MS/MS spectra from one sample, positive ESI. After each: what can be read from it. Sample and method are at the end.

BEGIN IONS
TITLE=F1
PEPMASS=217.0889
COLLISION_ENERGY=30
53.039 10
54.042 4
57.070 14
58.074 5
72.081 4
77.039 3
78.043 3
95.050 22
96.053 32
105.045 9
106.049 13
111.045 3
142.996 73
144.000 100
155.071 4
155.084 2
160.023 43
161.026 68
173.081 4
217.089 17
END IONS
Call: Likely magnesium adduct ion: MgC4H16N3O4Na+. It comes off at 226 s.

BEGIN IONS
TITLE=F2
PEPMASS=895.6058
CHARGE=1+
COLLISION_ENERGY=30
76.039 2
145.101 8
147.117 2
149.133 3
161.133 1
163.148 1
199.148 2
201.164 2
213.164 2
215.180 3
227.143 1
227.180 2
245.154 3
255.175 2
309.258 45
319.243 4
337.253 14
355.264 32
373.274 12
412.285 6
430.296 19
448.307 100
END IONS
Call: Tentative composition C52H83N2O10+. Class: Steroids and steroid derivatives. It comes off at 227 s.
Fragment ions: 145.101: C11H13+; 309.258: C23H33+; 319.243: C24H31+; 337.253: C24H33O+; 355.264: C24H35O2+; 373.274: C24H37O3+; 412.285: C26H38NO3+; 430.296: C26H40NO4+; 448.307: C26H42NO5+

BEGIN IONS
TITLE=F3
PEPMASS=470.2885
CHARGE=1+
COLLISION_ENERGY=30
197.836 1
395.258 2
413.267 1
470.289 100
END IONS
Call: Tentative composition C26H41NNaO5+. This scan alone may not settle the call. It comes off at 227 s.
Fragment ions: 395.258: C26H35O3+ (H6NNaO2 lost); 413.267: C24H38NaO4+ (C2H3NO lost); 470.289: C26H41NNaO5+ precursor
Ranked candidates for C26H41NO5 [M+Na]+: 8% CC(CCC(=O)NCC(=O)O)C1CCC2C3C(O)CC4CC(=O)CCC4(C)C3CCC12C (in silico); 5% 7-oxo-glycolithocholate, CC(CCC(=O)NCC(=O)O)C1CCC2C3C(=O)CC4CC(O)CCC4(C)C3CCC12C; 3% CC(CCC(=O)NCC(=O)O)C1CCC2C3CCC4CC(O)CCC4(C)C3CC(=O)C12C (in silico); 84% something else

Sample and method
Source: Homo sapiens
Acquired on: Thermo Q Exactive Plus Orbitrap
Time: time point 10
Material: jejunum lumen supernatant
Method: HILIC, positive mode
Sample: factor: Time point 10
Dataset: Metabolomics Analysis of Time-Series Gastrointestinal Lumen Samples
